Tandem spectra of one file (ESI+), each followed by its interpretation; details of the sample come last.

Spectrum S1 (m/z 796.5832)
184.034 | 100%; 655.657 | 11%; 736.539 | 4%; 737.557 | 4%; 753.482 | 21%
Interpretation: Best ion formula, uncertain: C45H83NO8P+. Retention time: 1196 s.

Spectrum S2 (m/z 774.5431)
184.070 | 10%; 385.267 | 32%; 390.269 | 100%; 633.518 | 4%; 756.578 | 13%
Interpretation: Best ion formula, uncertain: C45H77NO7P+. Likely class: Glycerophospholipids. Confidence 0.85. Retention time: 1198 s.

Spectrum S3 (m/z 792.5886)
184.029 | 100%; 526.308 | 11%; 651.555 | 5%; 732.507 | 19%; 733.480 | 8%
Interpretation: Best ion formula, uncertain: C46H83NO7P+. Confidence 0.68. Retention time: 1201 s.

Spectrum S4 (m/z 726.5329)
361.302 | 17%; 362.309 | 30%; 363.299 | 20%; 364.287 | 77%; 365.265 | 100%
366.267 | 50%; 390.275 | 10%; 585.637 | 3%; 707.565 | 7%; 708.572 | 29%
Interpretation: The ion is C41H75NO7P+. What was isolated is the M+2 isotope of that ion. Retention time: 1218 s.

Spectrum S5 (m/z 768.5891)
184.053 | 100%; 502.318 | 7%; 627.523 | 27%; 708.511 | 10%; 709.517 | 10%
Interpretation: Best ion formula, uncertain: C44H83NO7P+. Likely class: Glycerophospholipids. This scan alone may not settle the call. Confidence 0.79. Retention time: 1220 s.

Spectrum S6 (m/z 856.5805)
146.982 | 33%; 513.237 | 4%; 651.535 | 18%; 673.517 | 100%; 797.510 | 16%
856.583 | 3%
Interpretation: Tentatively the lipid PC 40:6 (C48H84NO8P, [M+Na]+). Confidence 0.61. Retention time: 1224 s.

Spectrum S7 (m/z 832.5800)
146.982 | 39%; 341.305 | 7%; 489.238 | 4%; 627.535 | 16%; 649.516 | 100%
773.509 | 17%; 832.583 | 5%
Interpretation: Tentatively the lipid PC 38:4 (C46H84NO8P, [M+Na]+). Confidence 0.50. Retention time: 1247 s.

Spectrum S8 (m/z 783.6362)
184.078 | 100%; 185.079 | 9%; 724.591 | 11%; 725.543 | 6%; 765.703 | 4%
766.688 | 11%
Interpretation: Best ion formula, uncertain: C45H88N2O6P+. This scan alone may not settle the call. Much of the strong signal is not assigned to this ion. Retention time: 1250 s.

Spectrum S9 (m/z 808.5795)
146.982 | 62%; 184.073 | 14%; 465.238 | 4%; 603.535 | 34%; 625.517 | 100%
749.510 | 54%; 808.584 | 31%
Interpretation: Best ion formula, uncertain: C44H84NNaO8P+. Likely class: Glycerophospholipids. Confidence 0.64. Retention time: 1269 s.

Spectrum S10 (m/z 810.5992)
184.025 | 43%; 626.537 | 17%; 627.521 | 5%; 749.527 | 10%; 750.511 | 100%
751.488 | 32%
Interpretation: Best ion formula, uncertain: C46H85NO8P+. Much of the strong signal is not assigned to this ion. Retention time: 1270 s.

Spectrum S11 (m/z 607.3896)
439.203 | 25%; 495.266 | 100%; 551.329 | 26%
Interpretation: C38H56O4P+; most likely C38H55O4P as [M+H]+. No structure assigned. Likely class: Organic phosphoric acids and derivatives. Confidence 0.88. Retention time: 1276 s.
Possible structures for C38H55O4P [M+H]+ (probability): CC(C)(C)c1ccc(OP(=O)(Oc2ccc(C(C)(C)C)cc2C(C)(C)C)Oc2ccc(C(C)(C)C)cc2C(C)(C)C)cc1 (in silico), p=0.16; (2-tert-butylphenyl) bis(2,4-ditert-butylphenyl) phosphate, CC(C)(C)c1ccc(OP(=O)(Oc2ccccc2C(C)(C)C)Oc2ccc(C(C)(C)C)cc2C(C)(C)C)c(C(C)(C)C)c1, p=0.04; something else, p=0.80

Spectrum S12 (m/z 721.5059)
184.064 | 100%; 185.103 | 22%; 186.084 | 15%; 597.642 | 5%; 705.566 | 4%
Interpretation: Best ion formula, uncertain: C38H73O12+. This scan alone may not settle the call. Much of the strong signal is not assigned to this ion. Retention time: 1280 s.

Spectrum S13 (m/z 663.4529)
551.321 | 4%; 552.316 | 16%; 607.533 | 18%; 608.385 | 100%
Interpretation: The ion is C42H64O4P+. This scan alone may not settle the call. Much of the strong signal is not assigned to this ion. Retention time: 1280 s.

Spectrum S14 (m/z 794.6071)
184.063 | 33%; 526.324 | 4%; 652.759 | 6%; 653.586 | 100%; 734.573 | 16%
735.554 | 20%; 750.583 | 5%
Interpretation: Tentatively the lipid PC 38:3 (C46H86NO8P, [M+H-H2O]+). This scan alone may not settle the call. Confidence 0.60. Retention time: 1303 s.

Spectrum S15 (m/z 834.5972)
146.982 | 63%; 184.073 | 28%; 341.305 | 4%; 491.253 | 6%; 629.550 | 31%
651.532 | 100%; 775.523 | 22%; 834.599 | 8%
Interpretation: Best ion formula, uncertain: C46H86NNaO8P+. Likely class: Glycerophospholipids. Confidence 0.59. Retention time: 1305 s.

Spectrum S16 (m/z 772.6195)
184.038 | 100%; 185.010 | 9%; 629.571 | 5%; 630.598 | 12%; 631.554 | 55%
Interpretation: Best ion formula, uncertain: C44H87NO7P+. This scan alone may not settle the call. Retention time: 1307 s.

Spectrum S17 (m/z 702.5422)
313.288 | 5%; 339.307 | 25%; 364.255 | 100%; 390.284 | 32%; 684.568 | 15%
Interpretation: The ion is C39H77NO7P+. This scan alone may not settle the call. Retention time: 1308 s.

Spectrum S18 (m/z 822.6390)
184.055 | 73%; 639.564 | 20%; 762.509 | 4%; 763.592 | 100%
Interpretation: Best ion formula, uncertain: C48H89NO7P+. This scan alone may not settle the call. Retention time: 1308 s.

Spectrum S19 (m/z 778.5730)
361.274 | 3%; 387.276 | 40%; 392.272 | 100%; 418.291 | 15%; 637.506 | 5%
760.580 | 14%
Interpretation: The ion is C45H81NO7P+. Likely class: Glycerophospholipids. This scan alone may not settle the call. Confidence 0.97. Retention time: 1319 s.

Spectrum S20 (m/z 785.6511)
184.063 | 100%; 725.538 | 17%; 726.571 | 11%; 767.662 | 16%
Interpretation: C45H90N2O6P+; most likely C45H89N2O6P as [M+H]+. No structure assigned. Likely class: Sphingolipids. This scan alone may not settle the call. Confidence 0.83. Retention time: 1322 s.

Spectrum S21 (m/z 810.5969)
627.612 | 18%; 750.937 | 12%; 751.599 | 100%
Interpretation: Best ion formula, uncertain: C46H85NO8P+. Confidence 0.56. Retention time: 1325 s.

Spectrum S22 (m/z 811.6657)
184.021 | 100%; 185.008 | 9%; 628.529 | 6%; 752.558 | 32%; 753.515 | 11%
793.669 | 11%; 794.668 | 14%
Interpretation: Best ion formula, uncertain: C47H92N2O6P+. This scan alone may not settle the call. Much of the strong signal is not assigned to this ion. Retention time: 1333 s.

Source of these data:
Organism: Homo sapiens
Instrument: LTQ Velos ETD
Material: blood plasma
Method: LC-MS/MS lipidomics positive mode
Clinical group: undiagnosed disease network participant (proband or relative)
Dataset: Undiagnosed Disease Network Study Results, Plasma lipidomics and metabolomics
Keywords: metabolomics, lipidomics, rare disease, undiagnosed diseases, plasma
